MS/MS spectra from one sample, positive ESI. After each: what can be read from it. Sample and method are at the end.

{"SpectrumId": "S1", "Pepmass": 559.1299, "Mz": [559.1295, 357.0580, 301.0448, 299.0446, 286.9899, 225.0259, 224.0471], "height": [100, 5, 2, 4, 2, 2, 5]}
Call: Ion formula probably C26H25ClN6NaO3S+. This scan alone may not settle the call. (p = 0.69). It comes off at 374 s.
Chance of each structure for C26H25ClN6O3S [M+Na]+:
  N#CCCN(C1CCCC1)S(=O)(=O)c1ccc(Nc2ncc3c(n2)-c2ccc(Cl)cc2NC(=O)C3)cc1, p=0.08
  [C-]#[N+]CCN(C1CCCC1)S(=O)(=O)c1ccc(Nc2ncc3c(n2)-c2ccc(Cl)cc2NC(=O)C3)cc1, p=0.03
  not listed, p=0.89

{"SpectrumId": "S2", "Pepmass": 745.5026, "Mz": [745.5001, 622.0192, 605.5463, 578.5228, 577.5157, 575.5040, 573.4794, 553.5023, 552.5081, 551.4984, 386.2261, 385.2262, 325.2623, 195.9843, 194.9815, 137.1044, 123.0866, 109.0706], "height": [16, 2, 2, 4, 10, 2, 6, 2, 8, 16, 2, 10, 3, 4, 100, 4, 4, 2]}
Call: Ion formula probably C40H74O10P+. The call may need more than this one scan. Some main peaks are unassigned, so the spectrum may be mixed. It comes off at 383 s.

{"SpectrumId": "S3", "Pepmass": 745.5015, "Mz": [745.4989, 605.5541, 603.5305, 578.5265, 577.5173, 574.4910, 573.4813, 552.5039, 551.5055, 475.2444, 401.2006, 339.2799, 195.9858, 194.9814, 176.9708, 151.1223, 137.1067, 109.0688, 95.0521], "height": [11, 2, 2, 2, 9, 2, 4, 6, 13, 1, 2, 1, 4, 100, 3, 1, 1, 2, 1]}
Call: Ion formula probably C38H75NaO10P+. It comes off at 388 s.

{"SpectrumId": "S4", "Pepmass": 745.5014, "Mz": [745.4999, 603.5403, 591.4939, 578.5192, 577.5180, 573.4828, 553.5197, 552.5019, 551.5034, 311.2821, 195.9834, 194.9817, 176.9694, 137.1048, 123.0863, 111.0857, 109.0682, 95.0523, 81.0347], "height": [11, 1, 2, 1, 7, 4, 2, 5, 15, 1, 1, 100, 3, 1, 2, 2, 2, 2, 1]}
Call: Ion formula probably C38H75NaO10P+. It comes off at 389 s.
Fragment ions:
  551.5034 = C35H67O4+
  745.4999 = precursor

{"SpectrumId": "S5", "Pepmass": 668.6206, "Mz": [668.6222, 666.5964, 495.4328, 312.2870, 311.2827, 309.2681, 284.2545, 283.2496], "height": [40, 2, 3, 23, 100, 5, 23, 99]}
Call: Ion formula probably C41H82NO5+. This scan alone may not settle the call. (p = 0.75). It comes off at 390 s.

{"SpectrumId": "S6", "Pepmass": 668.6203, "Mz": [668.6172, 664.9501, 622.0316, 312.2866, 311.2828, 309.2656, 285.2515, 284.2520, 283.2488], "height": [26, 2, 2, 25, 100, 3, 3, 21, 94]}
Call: Ion formula probably C41H82NO5+. This scan alone may not settle the call. It comes off at 400 s.

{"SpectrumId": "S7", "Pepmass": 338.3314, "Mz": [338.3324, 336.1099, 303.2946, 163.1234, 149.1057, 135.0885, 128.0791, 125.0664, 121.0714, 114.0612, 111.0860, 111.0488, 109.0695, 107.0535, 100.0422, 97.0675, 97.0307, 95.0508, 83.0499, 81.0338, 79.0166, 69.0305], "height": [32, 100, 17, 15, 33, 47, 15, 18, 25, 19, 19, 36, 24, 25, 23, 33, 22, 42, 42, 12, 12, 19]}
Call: Precursor loses H2O + NH3 to 303.2946. Low-mass fragments fit 81.0338 C5H5O+. It comes off at 407 s.

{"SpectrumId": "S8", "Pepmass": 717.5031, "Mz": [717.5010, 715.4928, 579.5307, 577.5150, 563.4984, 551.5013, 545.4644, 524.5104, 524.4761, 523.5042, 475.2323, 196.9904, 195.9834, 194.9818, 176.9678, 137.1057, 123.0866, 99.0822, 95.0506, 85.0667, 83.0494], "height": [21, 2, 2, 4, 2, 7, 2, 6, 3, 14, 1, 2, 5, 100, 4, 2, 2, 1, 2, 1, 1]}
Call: Ion formula probably C37H75NaO9P+. It comes off at 407 s.
Fragment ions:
  551.5013 = C33H68NaO4+
  717.5010 = precursor

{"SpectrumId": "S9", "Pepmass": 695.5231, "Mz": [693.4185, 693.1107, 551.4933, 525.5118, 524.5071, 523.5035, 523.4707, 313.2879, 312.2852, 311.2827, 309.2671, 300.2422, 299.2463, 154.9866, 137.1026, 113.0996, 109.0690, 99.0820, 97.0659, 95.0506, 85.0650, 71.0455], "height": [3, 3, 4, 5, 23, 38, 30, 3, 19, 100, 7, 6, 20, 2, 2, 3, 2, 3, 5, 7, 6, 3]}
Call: Ion formula probably C37H76O9P+. Some main peaks are unassigned, so the spectrum may be mixed. It comes off at 407 s.

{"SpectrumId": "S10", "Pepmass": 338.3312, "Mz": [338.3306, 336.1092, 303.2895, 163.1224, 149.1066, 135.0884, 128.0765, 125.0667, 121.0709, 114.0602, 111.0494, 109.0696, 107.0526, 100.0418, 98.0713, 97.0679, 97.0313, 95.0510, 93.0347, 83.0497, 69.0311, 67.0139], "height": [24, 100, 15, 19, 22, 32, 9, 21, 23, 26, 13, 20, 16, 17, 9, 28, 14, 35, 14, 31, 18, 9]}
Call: Unassigned. It comes off at 408 s.

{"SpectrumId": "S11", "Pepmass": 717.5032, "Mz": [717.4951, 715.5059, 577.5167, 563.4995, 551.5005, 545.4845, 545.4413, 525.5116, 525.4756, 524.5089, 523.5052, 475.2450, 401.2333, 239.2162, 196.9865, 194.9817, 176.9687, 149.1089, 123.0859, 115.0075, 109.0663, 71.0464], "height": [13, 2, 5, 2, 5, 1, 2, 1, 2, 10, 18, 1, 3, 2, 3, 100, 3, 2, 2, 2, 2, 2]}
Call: Ion formula probably C37H75NaO9P+. It comes off at 409 s.
Fragment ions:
  551.5005 = C33H68NaO4+
  577.5167 = C35H70NaO4+

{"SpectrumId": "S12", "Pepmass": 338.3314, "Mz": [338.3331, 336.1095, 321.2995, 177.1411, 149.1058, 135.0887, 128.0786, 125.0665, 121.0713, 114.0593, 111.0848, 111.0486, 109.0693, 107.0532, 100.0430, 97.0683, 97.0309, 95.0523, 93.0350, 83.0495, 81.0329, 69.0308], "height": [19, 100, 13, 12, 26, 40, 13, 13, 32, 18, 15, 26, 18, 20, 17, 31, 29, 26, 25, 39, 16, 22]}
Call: Low-mass fragments fit 83.0495 C5H7O+. It comes off at 410 s.

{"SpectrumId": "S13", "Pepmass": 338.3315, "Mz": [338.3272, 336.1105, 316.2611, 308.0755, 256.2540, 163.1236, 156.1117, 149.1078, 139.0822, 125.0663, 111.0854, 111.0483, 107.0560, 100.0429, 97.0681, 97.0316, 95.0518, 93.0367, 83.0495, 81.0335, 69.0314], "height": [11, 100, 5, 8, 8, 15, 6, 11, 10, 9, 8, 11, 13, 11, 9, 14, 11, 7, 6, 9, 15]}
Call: Low-mass fragments fit 83.0495 C5H7O+, 81.0335 C5H5O+. It comes off at 412 s.

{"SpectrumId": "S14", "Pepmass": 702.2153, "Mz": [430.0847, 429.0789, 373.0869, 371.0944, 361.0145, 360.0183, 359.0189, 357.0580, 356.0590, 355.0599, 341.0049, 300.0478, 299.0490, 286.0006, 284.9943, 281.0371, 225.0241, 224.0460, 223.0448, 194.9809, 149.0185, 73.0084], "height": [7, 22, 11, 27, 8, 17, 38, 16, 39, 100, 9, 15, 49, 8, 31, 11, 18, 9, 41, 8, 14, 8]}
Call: Candidate ion formulas, none certain: C32H36N3O15+, score 0.16. It comes off at 416 s.

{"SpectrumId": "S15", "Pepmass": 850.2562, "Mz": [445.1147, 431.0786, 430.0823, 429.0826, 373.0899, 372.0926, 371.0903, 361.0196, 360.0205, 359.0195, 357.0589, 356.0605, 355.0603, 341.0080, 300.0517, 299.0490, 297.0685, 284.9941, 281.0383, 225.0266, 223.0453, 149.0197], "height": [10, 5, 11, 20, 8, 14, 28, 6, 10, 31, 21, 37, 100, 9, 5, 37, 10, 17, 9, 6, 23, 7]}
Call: Ion formula probably C42H44NO18+. This ion alone may not settle the call. (p = 0.82). It comes off at 455 s.
Fragment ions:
  223.0453 = C7H11O8+
  284.9941 = C3H9O15+
  356.0605 = C14H14NO10+
  361.0196 = C16H9O10+
  371.0903 = C23H15O5+
  372.0926 = C15H18NO10+
  429.0826 = C21H17O10+
  430.0823 = C13H20NO15+
  445.1147 = C25H19NO7+•

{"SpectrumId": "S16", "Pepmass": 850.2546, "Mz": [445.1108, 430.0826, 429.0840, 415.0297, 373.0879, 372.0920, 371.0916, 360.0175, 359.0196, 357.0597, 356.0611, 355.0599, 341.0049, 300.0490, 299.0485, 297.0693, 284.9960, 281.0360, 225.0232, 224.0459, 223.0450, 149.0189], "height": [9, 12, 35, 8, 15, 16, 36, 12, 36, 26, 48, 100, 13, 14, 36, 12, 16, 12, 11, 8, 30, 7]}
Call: Ion formula probably C42H44NO18+. This ion alone may not settle the call. (p = 0.77). It comes off at 458 s.
Fragment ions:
  223.0450 = C7H11O8+
  225.0232 = C6H9O9+
  281.0360 = C5H13O13+
  284.9960 = C6H7NO12+•
  357.0597 = C18H13O8+
  360.0175 = C9H12O15+•
  371.0916 = C23H15O5+
  415.0297 = C19H11O11+
  429.0840 = C24H15NO7+•
  430.0826 = C13H20NO15+

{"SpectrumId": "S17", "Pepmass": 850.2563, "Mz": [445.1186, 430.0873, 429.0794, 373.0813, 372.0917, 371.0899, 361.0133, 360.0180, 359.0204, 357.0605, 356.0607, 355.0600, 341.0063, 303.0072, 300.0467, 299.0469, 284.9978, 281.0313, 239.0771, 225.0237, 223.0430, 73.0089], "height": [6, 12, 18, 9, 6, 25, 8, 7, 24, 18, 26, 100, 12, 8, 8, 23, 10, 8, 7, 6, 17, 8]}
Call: Ion formula probably C42H44NO18+. This ion alone may not settle the call. (p = 0.77). It comes off at 460 s.
Fragment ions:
  225.0237 = C6H9O9+
  239.0771 = C8H15O8+
  357.0605 = C18H13O8+
  445.1186 = C15H25O15+

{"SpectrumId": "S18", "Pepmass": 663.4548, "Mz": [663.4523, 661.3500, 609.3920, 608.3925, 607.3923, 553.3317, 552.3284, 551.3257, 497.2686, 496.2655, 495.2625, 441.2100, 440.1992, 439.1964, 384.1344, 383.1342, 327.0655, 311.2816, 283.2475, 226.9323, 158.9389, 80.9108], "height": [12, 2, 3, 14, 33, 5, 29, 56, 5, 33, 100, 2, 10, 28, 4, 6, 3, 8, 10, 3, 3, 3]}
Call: Ion formula C42H64O4P+; adduct and structure open. This scan alone may not settle the call. It comes off at 497 s.

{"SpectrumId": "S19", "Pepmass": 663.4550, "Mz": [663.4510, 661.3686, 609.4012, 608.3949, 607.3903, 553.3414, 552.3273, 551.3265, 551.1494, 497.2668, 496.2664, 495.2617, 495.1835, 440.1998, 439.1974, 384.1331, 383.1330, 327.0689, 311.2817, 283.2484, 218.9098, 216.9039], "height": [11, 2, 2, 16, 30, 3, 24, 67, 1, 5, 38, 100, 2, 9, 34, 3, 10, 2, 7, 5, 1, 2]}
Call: Ion formula C42H64O4P+; adduct and structure open. This scan alone may not settle the call. It comes off at 498 s.

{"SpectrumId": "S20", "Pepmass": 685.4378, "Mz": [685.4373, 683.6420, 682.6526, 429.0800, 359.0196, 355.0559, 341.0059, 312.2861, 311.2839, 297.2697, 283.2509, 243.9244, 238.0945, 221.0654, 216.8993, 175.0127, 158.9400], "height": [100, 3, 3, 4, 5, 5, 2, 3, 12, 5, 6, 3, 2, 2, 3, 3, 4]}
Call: Ion formula probably C42H63NaO4P+. This ion alone may not settle the call. It comes off at 531 s.

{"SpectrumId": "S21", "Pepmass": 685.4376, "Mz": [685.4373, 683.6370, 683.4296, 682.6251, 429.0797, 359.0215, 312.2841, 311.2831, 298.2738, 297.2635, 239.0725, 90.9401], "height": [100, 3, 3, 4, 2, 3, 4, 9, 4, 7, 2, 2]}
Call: Ion formula C42H63NaO4P+; adduct and structure open. This ion alone may not settle the call. It comes off at 533 s.

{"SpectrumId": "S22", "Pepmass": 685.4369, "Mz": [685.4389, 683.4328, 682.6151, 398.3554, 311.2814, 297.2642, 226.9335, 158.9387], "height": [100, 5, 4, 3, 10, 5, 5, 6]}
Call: Ion formula C42H63NaO4P+; adduct and structure open. This ion alone may not settle the call. It comes off at 536 s.

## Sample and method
Acquired on: impact HD
Run type: pooled QC
Study: Human Skin Microbiome Isolates
Repository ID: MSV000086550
